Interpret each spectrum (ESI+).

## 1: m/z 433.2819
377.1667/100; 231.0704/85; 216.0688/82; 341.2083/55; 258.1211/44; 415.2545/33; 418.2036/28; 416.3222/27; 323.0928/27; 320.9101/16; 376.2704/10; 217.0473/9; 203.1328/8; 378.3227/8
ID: Ion formula C28H37N2O2+; adduct and structure open. A better scan would help confirm this. Much of the strong signal is not assigned to this ion. It comes off at 26.6 min.

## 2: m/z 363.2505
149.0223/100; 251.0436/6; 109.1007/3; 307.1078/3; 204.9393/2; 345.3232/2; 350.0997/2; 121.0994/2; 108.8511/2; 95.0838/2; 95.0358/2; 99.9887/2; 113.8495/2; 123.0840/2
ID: Formula candidates: C22H35O4+ (score 0.15, explains 35%). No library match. It comes off at 26.7 min.

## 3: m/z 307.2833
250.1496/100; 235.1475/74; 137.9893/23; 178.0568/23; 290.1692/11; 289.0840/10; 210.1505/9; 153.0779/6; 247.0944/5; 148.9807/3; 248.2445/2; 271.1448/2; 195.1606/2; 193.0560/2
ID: Ion formula C18H35N4+; adduct and structure open. A better scan would help confirm this. Much of the strong signal is not assigned to this ion. It comes off at 27.1 min.

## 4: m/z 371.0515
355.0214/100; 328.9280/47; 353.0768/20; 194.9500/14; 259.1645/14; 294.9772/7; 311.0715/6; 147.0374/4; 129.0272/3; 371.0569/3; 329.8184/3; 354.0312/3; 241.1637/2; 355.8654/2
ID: Reads as metal adduct ion. A better scan would help confirm this. Confidence 0.76. It comes off at 26.0 min.

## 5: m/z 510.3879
104.1065/100 <C5H14NO+>; 510.3874/38 <precursor>; 184.0720/25 <C5H15NO4P+>; 124.9991/4; 449.2378/1
ID: Likely the lipid LPC O-18:0 (C26H56NO6P, [M+H]+). Confidence 0.76. It comes off at 27.0 min.

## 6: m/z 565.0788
184.0721/100 <C5H15NO4P+>; 104.1065/38 <C5H14NO+>; 195.0347/33; 185.0759/8; 116.9671/5; 223.0485/4; 124.9996/4; 435.2950/3; 112.0851/3; 411.0201/2; 279.1118/2; 458.1500/2; 355.2214/2; 200.8172/2
ID: Ion formula probably C16H27N2O16P2+. A better scan would help confirm this. Confidence 0.68. It comes off at 26.9 min.
Structure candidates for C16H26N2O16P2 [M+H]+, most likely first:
  dTDP-D-glucose, Cc1cn(C2CC(O)C(COP(=O)(O)OP(=O)(O)OC3OC(CO)C(O)C(O)C3O)O2)c(=O)[nH]c1=O (0.24)
  TDP-rhamnose, Cc1cn(C2OC(COP(=O)(O)OP(=O)(O)OC3OC(C)C(O)C(O)C3O)C(O)C2O)c(=O)[nH]c1=O (0.03)
  not listed (0.73)

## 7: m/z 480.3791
104.1065/100 <C5H14NO+>; 184.0721/42 <C5H15NO4P+>; 124.9992/4 <C2H6O4P+>; 97.1007/1; 144.1009/1; 111.1164/1
ID: Tentatively 2-hydroxyicosyl 2-(trimethylazaniumyl)ethyl phosphate, CCCCCCCCCCCCCCCCCCC(O)COP(=O)([O-])OCC[N+](C)(C)C or a related isomer (C25H54NO5P, [M+H]+). Confidence 0.51. It comes off at 26.1 min.
Structure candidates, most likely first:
  2-hydroxyicosyl 2-(trimethylazaniumyl)ethyl phosphate, CCCCCCCCCCCCCCCCCCC(O)COP(=O)([O-])OCC[N+](C)(C)C as [M+H]+ (0.38)
  CCCCCCCCCCCCCCCCOCC(CP(=O)(O)OCC[N+](C)(C)C)OC as [M+H]+ (0.06)
  CCCCCCCCCCCCCCCCCC(CO)COP(=O)(O)OCC[N+](C)(C)C as [M+H]+ (0.05)
  CC(C)CCCCCCCCCCCCCCC(CO)COP(=O)(O)OCC[N+](C)(C)C as [M+H]+ (0.03)
  CCCCCCCCCCCCCCCCCC(COP(=O)([O-])OCC[N+](C)(C)C)OC as [M+H]+ (in silico) (0.03)
  not listed (0.45)

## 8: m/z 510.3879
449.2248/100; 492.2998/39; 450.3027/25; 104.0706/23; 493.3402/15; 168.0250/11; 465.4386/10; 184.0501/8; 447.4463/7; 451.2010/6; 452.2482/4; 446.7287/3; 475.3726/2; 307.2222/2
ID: Ion formula probably C26H57NO6P+. Much of the strong signal is not assigned to this ion. It comes off at 25.9 min.

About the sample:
Species: Mus musculus
Sample metadata: method: LC-MS/MS lipidomics, HSS T3 column, Velos Orbitrap, positive mode; material: lung; strain: C57BL/6J
Title: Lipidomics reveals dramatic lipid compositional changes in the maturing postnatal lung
